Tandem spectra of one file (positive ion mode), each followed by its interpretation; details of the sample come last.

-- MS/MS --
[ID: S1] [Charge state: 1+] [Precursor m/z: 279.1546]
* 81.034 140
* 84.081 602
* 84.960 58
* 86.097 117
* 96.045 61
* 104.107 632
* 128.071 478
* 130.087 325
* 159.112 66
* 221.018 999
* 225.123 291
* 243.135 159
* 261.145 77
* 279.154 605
C11H23N2O6+; most likely C11H22N2O6 as [M+H]+. No structure assigned. Likely class: Carboxylic acids and derivatives. RT 14 s.
Candidates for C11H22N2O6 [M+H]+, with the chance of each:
  NC(CCCCNCC(=O)C(O)C(O)CO)C(=O)O (40%)
  NC(CCCCNCC1(O)OCC(O)C1O)C(=O)O (23%)
  none of these (37%)
Peaks:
  279.154 precursor
  261.145 C11H21N2O5+ (loss of H2O)
  243.135 C11H19N2O4+ (loss of 2 H2O)
  225.123 C11H17N2O3+ (loss of 3 H2O)
  159.112 C7H15N2O2+
  130.087 C6H12NO2+
  128.071 C6H10NO2+
  104.107 C5H14NO+
  96.045 C5H6NO+
  86.097 C5H12N+
  84.081 C5H10N+
  81.034 C5H5O+

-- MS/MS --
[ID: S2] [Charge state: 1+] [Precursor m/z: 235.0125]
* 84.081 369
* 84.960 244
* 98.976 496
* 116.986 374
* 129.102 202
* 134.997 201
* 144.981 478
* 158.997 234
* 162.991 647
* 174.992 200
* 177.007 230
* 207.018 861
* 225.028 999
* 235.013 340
Reads as calcium adduct ion (CaC6H11O7+). RT 19 s.

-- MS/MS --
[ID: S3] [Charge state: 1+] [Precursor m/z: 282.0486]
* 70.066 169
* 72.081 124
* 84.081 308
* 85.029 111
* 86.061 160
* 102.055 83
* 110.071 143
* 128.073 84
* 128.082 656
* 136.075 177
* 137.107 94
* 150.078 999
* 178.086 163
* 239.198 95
By mass alone: 150.078 C6H8N5+, 128.082 C5H10N3O+, 110.071 C5H8N3+, 102.055 C4H8NO2+, 86.061 C4H8NO+, 85.029 C4H5O2+, 72.081 C4H10N+, 70.066 C4H8N+. Commonly read as 70.066 (proline immonium), though other structures fit. RT 20 s.

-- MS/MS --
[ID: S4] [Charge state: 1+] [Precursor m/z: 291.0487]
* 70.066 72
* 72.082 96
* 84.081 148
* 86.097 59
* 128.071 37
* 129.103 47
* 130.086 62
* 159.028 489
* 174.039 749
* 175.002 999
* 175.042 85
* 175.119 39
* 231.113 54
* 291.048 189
C10H12KN4O4+; most likely C10H12N4O4 as [M+K]+. No structure assigned. Another ion of the same compound would help confirm this. RT 23 s.
Peaks:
  291.048 precursor
  175.002 C5H4KN4O+
  174.039 C4H6N4O4+•
  84.081 C5H10N+
  72.082 C4H10N+
  70.066 C4H8N+

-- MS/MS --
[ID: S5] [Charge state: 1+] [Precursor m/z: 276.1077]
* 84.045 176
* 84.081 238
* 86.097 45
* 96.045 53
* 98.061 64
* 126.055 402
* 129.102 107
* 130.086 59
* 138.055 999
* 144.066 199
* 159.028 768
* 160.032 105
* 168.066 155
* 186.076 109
Likely N-Acetylmuramic Acid, CC(=O)NC1C(O)OC(CO)C(O)C1OC(C)C(=O)O (C11H19NO8, [M+H-H2O]+). Likely class: Organooxygen compounds. RT 23 s.
Candidates, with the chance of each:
  N-Acetylmuramic Acid, CC(=O)NC1C(O)OC(CO)C(O)C1OC(C)C(=O)O as [M+H-H2O]+ (72%)
  CC(O)=NC1C2OCC(O2)C(O)C1OC(C)C(=O)O as [M+H]+ (17%)
  none of these (11%)
Peaks:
  186.076 C8H12NO4+ (loss of C3H6O3)
  168.066 C8H10NO3+
  144.066 C6H10NO3+
  138.055 C7H8NO2+
  130.086 C6H12NO2+
  126.055 C6H8NO2+
  98.061 C5H8NO+
  96.045 C5H6NO+
  86.097 C5H12N+
  84.081 C5H10N+
  84.045 C4H6NO+

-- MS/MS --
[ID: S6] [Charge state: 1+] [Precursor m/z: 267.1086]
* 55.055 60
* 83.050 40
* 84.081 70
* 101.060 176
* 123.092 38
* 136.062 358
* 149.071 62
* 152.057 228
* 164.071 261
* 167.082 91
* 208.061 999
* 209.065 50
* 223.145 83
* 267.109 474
By mass alone: 167.082 C8H11N2O2+, 136.062 C5H6N5+, 101.060 C5H9O2+, 84.081 C5H10N+. Commonly read as 136.062 (protonated adenine), though other structures fit. RT 23 s.

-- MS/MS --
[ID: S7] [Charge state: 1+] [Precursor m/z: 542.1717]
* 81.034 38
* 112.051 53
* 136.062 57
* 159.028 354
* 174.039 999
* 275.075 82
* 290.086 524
By mass alone: 136.062 C5H6N5+, 112.051 C4H6N3O+. RT 25 s.

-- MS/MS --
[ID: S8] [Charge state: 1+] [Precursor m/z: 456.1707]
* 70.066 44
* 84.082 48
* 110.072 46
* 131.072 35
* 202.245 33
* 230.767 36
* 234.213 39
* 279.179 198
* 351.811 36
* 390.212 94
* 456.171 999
C17H31N5NaO4S2+; most likely C17H31N5O4S2 as [M+Na]+. No structure assigned. Another ion of the same compound would help confirm this. RT 25 s.
Peaks:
  456.171 precursor
  390.212 C17H29N5NaO4+ (loss of H2S2)
  279.179 C12H24N4NaO2+
  131.072 C9H9N+•
  110.072 C5H8N3+
  84.082 C5H10N+
  70.066 C4H8N+

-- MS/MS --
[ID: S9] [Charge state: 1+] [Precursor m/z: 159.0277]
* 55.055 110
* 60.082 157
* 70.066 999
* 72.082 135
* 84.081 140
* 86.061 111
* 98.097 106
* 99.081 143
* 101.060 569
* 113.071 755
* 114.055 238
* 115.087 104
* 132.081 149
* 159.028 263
Reads as inorganic or metal-containing ion. A better scan would help confirm this. RT 26 s.

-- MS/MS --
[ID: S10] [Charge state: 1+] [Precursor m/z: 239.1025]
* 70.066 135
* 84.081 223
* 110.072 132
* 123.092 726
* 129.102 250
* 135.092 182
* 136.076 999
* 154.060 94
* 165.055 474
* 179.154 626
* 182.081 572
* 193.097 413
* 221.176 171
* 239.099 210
[M+H]+ of C11H14N2O4; probably Gly-Tyr, NCC(=O)NC(Cc1ccc(O)cc1)C(=O)O or a near isomer. Likely class: Carboxylic acids and derivatives. RT 27 s.
Candidates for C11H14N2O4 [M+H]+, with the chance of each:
  Gly-Tyr, NCC(=O)NC(Cc1ccc(O)cc1)C(=O)O (76%)
  none of these (24%)
Peaks:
  193.097 C10H13N2O2+ (loss of CH2O2)
  182.081 C9H12NO3+ (loss of C2H3NO)
  165.055 C9H9O3+ (loss of C2H6N2O)
  136.076 C8H10NO+
  135.092 C8H11N2+
  123.092 C7H11N2+
  84.081 C5H10N+
  70.066 C4H8N+

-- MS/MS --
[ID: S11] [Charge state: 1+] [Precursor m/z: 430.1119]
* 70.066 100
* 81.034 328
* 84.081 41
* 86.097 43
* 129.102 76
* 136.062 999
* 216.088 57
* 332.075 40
Best ion formula, uncertain: C15H21N5O8P+. RT 27 s.
Peaks:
  136.062 C5H6N5+
  129.102 C6H13N2O+
  86.097 C5H12N+
  84.081 C5H10N+
  81.034 C5H5O+
  70.066 C4H8N+

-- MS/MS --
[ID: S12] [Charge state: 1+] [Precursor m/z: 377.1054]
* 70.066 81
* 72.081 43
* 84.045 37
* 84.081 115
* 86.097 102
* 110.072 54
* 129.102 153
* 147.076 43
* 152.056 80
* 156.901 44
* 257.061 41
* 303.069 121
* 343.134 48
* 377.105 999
By mass alone: 129.102 C6H13N2O+, 110.072 C5H8N3+, 86.097 C5H12N+, 84.081 C5H10N+, 84.045 C4H6NO+, 72.081 C4H10N+. Commonly read as 110.072 (histidine immonium), 86.097 (leucine or isoleucine immonium), 84.081 (lysine or pipecolate immonium), though other structures fit. RT 29 s.

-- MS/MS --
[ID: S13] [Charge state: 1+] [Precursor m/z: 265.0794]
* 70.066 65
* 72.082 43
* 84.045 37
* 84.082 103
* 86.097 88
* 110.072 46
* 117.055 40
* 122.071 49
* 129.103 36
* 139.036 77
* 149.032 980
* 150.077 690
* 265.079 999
Likely Thymidine, Cc1cn(C2CC(O)C(CO)O2)c(=O)[nH]c1=O (C10H14N2O5, [M+Na]+). Likely class: Pyrimidine nucleosides. RT 29 s.
Candidates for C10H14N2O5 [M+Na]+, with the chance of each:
  Thymidine, Cc1cn(C2CC(O)C(CO)O2)c(=O)[nH]c1=O (83%)
  none of these (17%)
Peaks:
  265.079 precursor
  149.032 C5H6N2NaO2+
  139.036 C5H8NaO3+
  117.055 C5H9O3+ from *C1CC(O)C(CO)O1
  86.097 C5H12N+
  84.082 C5H10N+
  72.082 C4H10N+
  70.066 C4H8N+

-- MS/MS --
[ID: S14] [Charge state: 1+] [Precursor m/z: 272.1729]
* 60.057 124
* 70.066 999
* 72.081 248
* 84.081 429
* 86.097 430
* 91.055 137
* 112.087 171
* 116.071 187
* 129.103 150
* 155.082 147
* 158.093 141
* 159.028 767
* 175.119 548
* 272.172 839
By mass alone: 158.093 C6H12N3O2+, 155.082 C7H11N2O2+, 129.103 C6H13N2O+, 112.087 C5H10N3+, 91.055 C7H7+, 86.097 C5H12N+, 84.081 C5H10N+, 72.081 C4H10N+, 70.066 C4H8N+. Commonly read as 86.097 (leucine or isoleucine immonium), 84.081 (lysine or pipecolate immonium), 70.066 (proline immonium), though other structures fit. RT 30 s.

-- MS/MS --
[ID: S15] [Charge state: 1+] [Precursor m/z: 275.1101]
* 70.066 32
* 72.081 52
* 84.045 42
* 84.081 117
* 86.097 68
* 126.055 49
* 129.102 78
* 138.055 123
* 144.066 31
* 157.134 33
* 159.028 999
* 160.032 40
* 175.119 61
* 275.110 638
By mass alone: 138.055 C7H8NO2+, 129.102 C6H13N2O+, 84.081 C5H10N+, 72.081 C4H10N+. RT 31 s.

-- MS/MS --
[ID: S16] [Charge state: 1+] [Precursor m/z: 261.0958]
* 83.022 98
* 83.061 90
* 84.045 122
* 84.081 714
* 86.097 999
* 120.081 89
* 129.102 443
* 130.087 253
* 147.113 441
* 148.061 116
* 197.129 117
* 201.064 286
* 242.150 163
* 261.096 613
Best ion formula, uncertain: C10H14N4NaO3+. Another ion of the same compound would help confirm this. RT 31 s.
Peaks:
  261.096 precursor
  201.064 C9H10N2NaO2+ (loss of CH4N2O)
  130.087 C6H12NO2+
  129.102 C6H13N2O+
  120.081 C8H10N+
  86.097 C5H12N+
  84.081 C5H10N+
  84.045 C4H6NO+
  83.061 C4H7N2+

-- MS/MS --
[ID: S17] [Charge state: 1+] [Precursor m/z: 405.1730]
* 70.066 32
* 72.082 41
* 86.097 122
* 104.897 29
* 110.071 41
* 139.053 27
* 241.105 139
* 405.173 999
Tentative formulas, best first: C14H25N6O8+ 0.26. By mass alone: 110.071 C5H8N3+, 86.097 C5H12N+, 72.082 C4H10N+, 70.066 C4H8N+. Commonly read as 110.071 (histidine immonium), 86.097 (leucine or isoleucine immonium), 70.066 (proline immonium), though other structures fit. RT 33 s.

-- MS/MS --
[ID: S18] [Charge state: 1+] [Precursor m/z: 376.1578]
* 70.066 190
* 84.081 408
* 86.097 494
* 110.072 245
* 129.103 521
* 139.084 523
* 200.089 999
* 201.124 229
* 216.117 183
By mass alone: 129.103 C6H13N2O+, 110.072 C5H8N3+, 86.097 C5H12N+, 84.081 C5H10N+, 70.066 C4H8N+. Commonly read as 110.072 (histidine immonium), 86.097 (leucine or isoleucine immonium), 84.081 (lysine or pipecolate immonium), though other structures fit. RT 35 s.

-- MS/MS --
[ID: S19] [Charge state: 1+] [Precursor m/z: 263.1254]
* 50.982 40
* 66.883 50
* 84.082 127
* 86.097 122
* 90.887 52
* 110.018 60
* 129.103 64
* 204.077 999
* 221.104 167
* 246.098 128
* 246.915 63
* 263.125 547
Tentative formulas, best first: C11H15N6O2+ 0.70. Under C11H15N6O2+: main product ions: 221.104 C10H13N4O2+, 204.077 C10H10N3O2+, 86.097 C5H12N+, 84.082 C5H10N+. RT 37 s.

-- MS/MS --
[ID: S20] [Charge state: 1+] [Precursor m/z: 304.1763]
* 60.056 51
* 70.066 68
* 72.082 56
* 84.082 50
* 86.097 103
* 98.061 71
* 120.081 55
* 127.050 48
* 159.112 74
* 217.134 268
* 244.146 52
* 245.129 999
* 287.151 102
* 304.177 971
[M+H]+ of C15H21N5O2; probably N=C(N)NCCCC1NC(=O)C(Cc2ccccc2)NC1=O or a near isomer. Likely class: Carboxylic acids and derivatives. RT 41 s.
Candidates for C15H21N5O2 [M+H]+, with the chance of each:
  N=C(N)NCCCC1NC(=O)C(Cc2ccccc2)NC1=O (74%)
  none of these (26%)
Peaks:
  304.177 precursor
  287.151 C15H19N4O2+ (loss of NH3)
  245.129 C14H17N2O2+ (loss of CH5N3)
  244.146 C14H18N3O+ (loss of CH4N2O)
  217.134 C13H17N2O+ (loss of C2H5N3O)
  159.112 C7H15N2O2+
  127.050 C5H7N2O2+
  120.081 C8H10N+
  98.061 C5H8NO+
  86.097 C5H12N+
  84.082 C5H10N+
  72.082 C4H10N+
  70.066 C4H8N+

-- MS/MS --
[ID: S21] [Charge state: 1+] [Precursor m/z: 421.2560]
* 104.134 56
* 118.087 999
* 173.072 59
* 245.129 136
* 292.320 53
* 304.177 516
By mass alone: 118.087 C5H12NO2+. RT 42 s.

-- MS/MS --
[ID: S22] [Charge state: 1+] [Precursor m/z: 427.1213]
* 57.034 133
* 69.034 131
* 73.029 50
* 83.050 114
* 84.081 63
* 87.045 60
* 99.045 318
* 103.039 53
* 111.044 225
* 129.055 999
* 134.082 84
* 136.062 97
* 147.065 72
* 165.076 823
By mass alone: 136.062 C5H6N5+, 134.082 C5H12NO3+, 129.055 C6H9O3+, 111.044 C6H7O2+, 103.039 C4H7O3+, 99.045 C5H7O2+, 87.045 C4H7O2+, 84.081 C5H10N+, 83.050 C5H7O+, 69.034 C4H5O+, 57.034 C3H5O+. RT 139 s.

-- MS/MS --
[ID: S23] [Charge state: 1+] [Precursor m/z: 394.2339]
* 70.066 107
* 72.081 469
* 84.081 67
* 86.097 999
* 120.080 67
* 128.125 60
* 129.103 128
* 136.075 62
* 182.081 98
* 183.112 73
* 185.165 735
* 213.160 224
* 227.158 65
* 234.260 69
C20H32N3O5+; most likely C20H31N3O5 as [M+H]+. No structure assigned. Likely class: Polypeptides. RT 141 s.
Candidates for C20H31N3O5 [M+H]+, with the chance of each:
  Ile-Val-Tyr, CCC(C)C(N)C(=O)NC(C(=O)NC(Cc1ccc(O)cc1)C(=O)O)C(C)C (6%)
  Val-Ile-Tyr, CCC(C)C(NC(=O)C(N)C(C)C)C(=O)NC(Cc1ccc(O)cc1)C(=O)O (5%)
  none of these (89%)
Peaks:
  213.160 C11H21N2O2+
  185.165 C10H21N2O+
  183.112 C9H15N2O2+
  182.081 C9H12NO3+
  136.075 C8H10NO+
  129.103 C6H13N2O+
  120.080 C8H10N+
  86.097 C5H12N+
  84.081 C5H10N+
  72.081 C4H10N+
  70.066 C4H8N+

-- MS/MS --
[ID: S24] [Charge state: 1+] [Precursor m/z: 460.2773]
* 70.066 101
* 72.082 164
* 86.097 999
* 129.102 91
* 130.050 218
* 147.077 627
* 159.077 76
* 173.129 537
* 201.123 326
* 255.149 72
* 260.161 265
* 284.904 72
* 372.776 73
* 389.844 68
C20H38N5O7+; most likely C20H37N5O7 as [M+H]+. No structure assigned. RT 143 s.
Peaks:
  260.161 C11H22N3O4+
  201.123 C9H17N2O3+
  173.129 C8H17N2O2+
  159.077 C6H11N2O3+
  147.077 C5H11N2O3+
  130.050 C5H8NO3+
  129.102 C6H13N2O+
  86.097 C5H12N+
  72.082 C4H10N+
  70.066 C4H8N+

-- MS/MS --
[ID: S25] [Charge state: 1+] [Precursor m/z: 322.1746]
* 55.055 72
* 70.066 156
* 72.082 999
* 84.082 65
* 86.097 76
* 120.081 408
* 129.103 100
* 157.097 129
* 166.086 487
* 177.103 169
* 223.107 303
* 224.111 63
Tentatively Val-Gly-Phe, CC(C)C(N)C(=O)NCC(=O)NC(Cc1ccccc1)C(=O)O or a related isomer (C16H23N3O4, [M+H]+). Likely class: Polypeptides. RT 147 s.
Candidates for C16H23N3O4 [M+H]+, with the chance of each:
  Val-Gly-Phe, CC(C)C(N)C(=O)NCC(=O)NC(Cc1ccccc1)C(=O)O (66%)
  none of these (34%)
Peaks:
  177.103 C10H13N2O+
  166.086 C9H12NO2+
  157.097 C7H13N2O2+
  129.103 C6H13N2O+
  120.081 C8H10N+
  86.097 C5H12N+
  84.082 C5H10N+
  72.082 C4H10N+
  70.066 C4H8N+
  55.055 C4H7+

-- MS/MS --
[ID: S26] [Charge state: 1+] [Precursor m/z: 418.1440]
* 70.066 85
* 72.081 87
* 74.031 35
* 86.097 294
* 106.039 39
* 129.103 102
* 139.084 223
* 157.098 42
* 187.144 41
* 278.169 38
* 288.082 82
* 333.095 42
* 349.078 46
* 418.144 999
By mass alone: 157.098 C7H13N2O2+, 129.103 C6H13N2O+, 86.097 C5H12N+, 72.081 C4H10N+. Commonly read as 86.097 (leucine or isoleucine immonium), though other structures fit. RT 153 s.

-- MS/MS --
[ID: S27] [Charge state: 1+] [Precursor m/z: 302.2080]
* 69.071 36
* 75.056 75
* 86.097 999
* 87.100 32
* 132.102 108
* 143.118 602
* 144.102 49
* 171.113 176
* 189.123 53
Tentatively Gly-Leu-Ile, CCC(C)C(NC(=O)C(CC(C)C)NC(=O)CN)C(=O)O or a related isomer (C14H27N3O4, [M+H]+). RT 159 s.
Candidates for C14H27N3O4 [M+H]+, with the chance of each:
  Gly-Ile-Ile, CCC(C)C(NC(=O)C(NC(=O)CN)C(C)CC)C(=O)O (17%)
  Gly-Leu-Ile, CCC(C)C(NC(=O)C(CC(C)C)NC(=O)CN)C(=O)O (5%)
  Gly-Ile-Leu, CCC(C)C(NC(=O)CN)C(=O)NC(CC(C)C)C(=O)O (4%)
  none of these (74%)
Peaks:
  189.123 C8H17N2O3+
  171.113 C8H15N2O2+
  144.102 C7H14NO2+
  143.118 C7H15N2O+
  132.102 C6H14NO2+
  86.097 C5H12N+
  75.056 C2H7N2O+

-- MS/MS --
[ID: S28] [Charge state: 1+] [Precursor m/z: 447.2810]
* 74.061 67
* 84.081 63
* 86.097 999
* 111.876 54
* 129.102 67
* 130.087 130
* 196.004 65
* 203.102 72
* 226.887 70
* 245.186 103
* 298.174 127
Tentative formulas, best first: C20H39N4O7+ 0.28. By mass alone: 130.087 C6H12NO2+, 86.097 C5H12N+, 84.081 C5H10N+, 74.061 C3H8NO+. Commonly read as 86.097 (leucine or isoleucine immonium), though other structures fit. RT 165 s.

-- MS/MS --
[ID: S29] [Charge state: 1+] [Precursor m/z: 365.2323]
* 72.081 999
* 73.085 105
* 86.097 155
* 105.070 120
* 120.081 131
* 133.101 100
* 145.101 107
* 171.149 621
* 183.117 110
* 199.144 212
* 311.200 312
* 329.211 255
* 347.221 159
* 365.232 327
By mass alone: 145.101 C11H13+, 133.101 C10H13+, 120.081 C8H10N+, 105.070 C8H9+, 86.097 C5H12N+, 72.081 C4H10N+. Commonly read as 86.097 (leucine or isoleucine immonium), though other structures fit. RT 167 s.

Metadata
Organism: Rattus norvegicus
MS platform: Q Exactive
Sleep: ad libitum
Time: time point 4
Treatment: control diet
Material: feces
Strain: Sprague Dawley
Extract: methanol-water methanol-water (1:1)
Method: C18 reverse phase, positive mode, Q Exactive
Latitude and longitude as deposited: 42.06 N, 87.67 W
Project: ONR Primary - Stool and Plasma
